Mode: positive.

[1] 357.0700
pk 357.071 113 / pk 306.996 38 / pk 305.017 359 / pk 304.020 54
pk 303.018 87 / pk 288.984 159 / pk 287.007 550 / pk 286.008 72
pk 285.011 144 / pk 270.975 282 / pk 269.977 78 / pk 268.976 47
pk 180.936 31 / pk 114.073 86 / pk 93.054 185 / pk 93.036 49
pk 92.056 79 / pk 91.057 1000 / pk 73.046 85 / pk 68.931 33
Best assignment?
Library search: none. Ranked ion formulas (unconfirmed): C18H14FN2O3S+ (37% of fragment height). It comes off at 26.7 min.

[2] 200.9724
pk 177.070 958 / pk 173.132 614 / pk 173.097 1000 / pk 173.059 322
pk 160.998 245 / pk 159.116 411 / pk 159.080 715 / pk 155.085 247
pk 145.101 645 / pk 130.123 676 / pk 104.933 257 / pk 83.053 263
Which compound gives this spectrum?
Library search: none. Formula: undetermined. It comes off at 25.4 min.

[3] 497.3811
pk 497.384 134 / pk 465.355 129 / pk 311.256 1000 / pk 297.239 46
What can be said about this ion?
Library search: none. Ranked ion formulas (unconfirmed): C27H54NaO6+ (76% of fragment height). Neutral losses: CH4O to 465.355. It comes off at 21.3 min.

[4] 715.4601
pk 715.458 65 (precursor) / pk 498.312 121 / pk 497.308 1000 (C25H46NaO8+) / pk 465.279 50
pk 443.299 32 / pk 412.278 34 / pk 411.274 262 (C23H39O6+) / pk 379.247 35
pk 281.172 58 (C14H26NaO4+) / pk 257.173 35 / pk 243.160 83 (C13H23O4+) / pk 241.141 300 (C11H22NaO4+)
pk 209.115 214 (C10H18NaO3+) / pk 195.002 45 / pk 169.121 30 / pk 137.096 140 (C9H13O+)
pk 119.085 62 (C9H11+) / pk 109.101 156 (C8H13+) / pk 71.049 82 (C4H7O+)
Best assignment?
Likely formula C36H68O12 ([M+Na]+, ion C36H68NaO12+). Class: Glycerolipids. It comes off at 21.2 min.
Ranked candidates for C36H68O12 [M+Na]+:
- 40% COC(CCCCCCCC(=O)OCC(COC(=O)CCCCCCCC(OC)OC)OC(=O)CCCCCCCC(OC)OC)OC
- 60% not listed

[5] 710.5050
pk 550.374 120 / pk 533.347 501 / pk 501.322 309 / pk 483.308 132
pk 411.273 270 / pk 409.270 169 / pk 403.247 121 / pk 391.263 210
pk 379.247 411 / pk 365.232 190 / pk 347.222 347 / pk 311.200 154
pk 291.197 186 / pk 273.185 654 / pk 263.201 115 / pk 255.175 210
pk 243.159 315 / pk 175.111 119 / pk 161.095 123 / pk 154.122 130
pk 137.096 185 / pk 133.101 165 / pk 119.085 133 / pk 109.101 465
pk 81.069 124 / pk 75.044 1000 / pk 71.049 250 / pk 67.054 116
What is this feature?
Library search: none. Formula: undetermined. Fragments with one fitting formula: 137.096 C9H13O+, 133.101 C10H13+, 119.085 C9H11+, 109.101 C8H13+, 81.069 C6H9+, 75.044 C3H7O2+, 71.049 C4H7O+, 67.054 C5H7+. It comes off at 21.2 min.

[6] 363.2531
pk 358.186 107 / pk 324.175 121 / pk 265.020 104 / pk 256.052 113
pk 205.232 98 / pk 194.952 104 / pk 149.187 115 / pk 149.023 1000 (C8H5O3+)
pk 116.052 113 / pk 70.042 102 / pk 63.041 125 / pk 57.069 155 (C4H9+)
pk 56.029 119 / pk 52.928 102 / pk 51.077 98
What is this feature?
Likely formula C22H34O4 ([M+H]+, ion C22H35O4+). Class: Benzene and substituted derivatives. It comes off at 21.5 min.
Ranked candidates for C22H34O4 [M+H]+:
- 19% Diheptyl phthalate, CCCCCCCOC(=O)c1ccccc1C(=O)OCCCCCCC
- 10% Diisoheptyl phthalate, CC(C)CCCCOC(=O)c1ccccc1C(=O)OCCCCC(C)C
- 6% 2-(12-methyltridecoxycarbonyl)benzoic acid, CC(C)CCCCCCCCCCCOC(=O)c1ccccc1C(=O)O
- 65% not listed

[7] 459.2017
pk 249.109 714 (C12H18NaO4+) / pk 220.972 114 (C4H6NaO7S+) / pk 202.961 101 (C4H4NaO6S+) / pk 167.103 131 (C8H16NaO2+)
pk 127.111 1000 (C8H15O+) / pk 57.034 69 (C3H5O+)
Which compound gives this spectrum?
Likely formula C20H36O8S ([M+Na]+, ion C20H36NaO8S+). It comes off at 23.3 min.

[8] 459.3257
pk 459.325 1000 (precursor) / pk 454.982 43 / pk 403.261 91 (C28H35O2+) / pk 400.818 43
pk 363.323 73 / pk 357.211 43 / pk 295.205 149 (C21H27O+) / pk 269.189 44 (C19H25O+)
pk 253.237 45 / pk 246.721 43 / pk 239.145 68 / pk 207.126 41
pk 200.931 44 / pk 177.127 479 (C12H17O+) / pk 160.178 71 / pk 155.966 40
pk 115.129 43
Best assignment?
Tentative composition C32H43O2+. It comes off at 22.2 min.
Ranked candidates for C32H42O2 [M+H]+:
- 16% Cc1cc(Cc2cc(Cc3cc(C)cc(C(C)(C)C)c3O)c(C)cc2C)c(O)c(C(C)(C)C)c1
- 5% Cc1cc(C)c(Cc2cc(C(C)(C)C)cc(C)c2O)cc1Cc1cc(C(C)(C)C)cc(C)c1O
- 79% not listed

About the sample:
Source given for the study: environmental samples
Mass spectrometer: Q Exactive
Preparation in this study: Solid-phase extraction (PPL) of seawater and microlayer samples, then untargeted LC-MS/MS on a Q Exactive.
Sample: setting: seaspray mesocosm; extract: solid-phase extraction (PPL); material: filter
Data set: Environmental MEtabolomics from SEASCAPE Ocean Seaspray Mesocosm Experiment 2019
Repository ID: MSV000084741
